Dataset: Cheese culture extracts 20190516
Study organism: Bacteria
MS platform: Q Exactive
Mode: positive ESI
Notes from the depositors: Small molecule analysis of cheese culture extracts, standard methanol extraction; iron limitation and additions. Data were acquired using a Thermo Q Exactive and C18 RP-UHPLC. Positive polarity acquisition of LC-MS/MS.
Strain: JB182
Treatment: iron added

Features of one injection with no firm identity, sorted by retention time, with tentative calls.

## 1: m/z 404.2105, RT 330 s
strong (>30%): 122.0270 [C3H8NO2S+] 164.0377 [C5H10NO3S+] 223.1695 [C14H23O2+] 246.0584
medium (5-30%): 104.0529 [C4H10NS+] 198.0552 [C12H8NO2+] 56.0500 [C3H6N+] 112.9347 248.0544 118.0322 [C4H8NOS+] 110.9392 310.2383 [C18H32NO3+ (loss of CH2O3S)] 146.0270 [C5H8NO2S+] 219.0344 [C11H9NO2S+•] 241.1802 [C14H25O3+] 150.0585 [C5H12NO2S+] 76.0219 [C2H6NS+] 195.1744 [C13H23O+] 81.0703 [C6H9+] 130.0503 [C5H8NO3+] 93.0698 [C7H9+] 95.0860 [C7H11+]
Result: Tentative composition C19H34NO6S+. Class: Carboxylic acids and derivatives.

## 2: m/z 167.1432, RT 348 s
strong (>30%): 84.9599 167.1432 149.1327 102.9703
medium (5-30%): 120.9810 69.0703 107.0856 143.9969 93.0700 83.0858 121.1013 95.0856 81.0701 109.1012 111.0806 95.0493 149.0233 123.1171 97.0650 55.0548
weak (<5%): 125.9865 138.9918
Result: The ion is C11H19O+.

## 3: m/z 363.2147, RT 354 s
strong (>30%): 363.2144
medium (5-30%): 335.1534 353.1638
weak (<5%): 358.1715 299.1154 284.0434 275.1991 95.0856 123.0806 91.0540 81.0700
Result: Tentative composition C19H32NaO5+. Another ion of the same compound would help confirm this.

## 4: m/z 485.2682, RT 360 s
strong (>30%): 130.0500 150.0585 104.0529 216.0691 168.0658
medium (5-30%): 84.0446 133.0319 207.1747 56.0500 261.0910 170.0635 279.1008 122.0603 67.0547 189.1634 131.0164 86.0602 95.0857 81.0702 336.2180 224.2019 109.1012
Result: Fragments with one fitting formula: 168.0658 C8H10NO3+, 130.0500 C5H8NO3+, 122.0603 C7H8NO+, 109.1012 C8H13+, 95.0857 C7H11+, 86.0602 C4H8NO+, 84.0446 C4H6NO+, 81.0702 C6H9+, 67.0547 C5H7+, 56.0500 C3H6N+. Commonly read as 84.0446 (glutamate or glutamine fragment), though other structures fit. Candidate ion formulas, none certain: C24H41N2O6S+ 0.36.
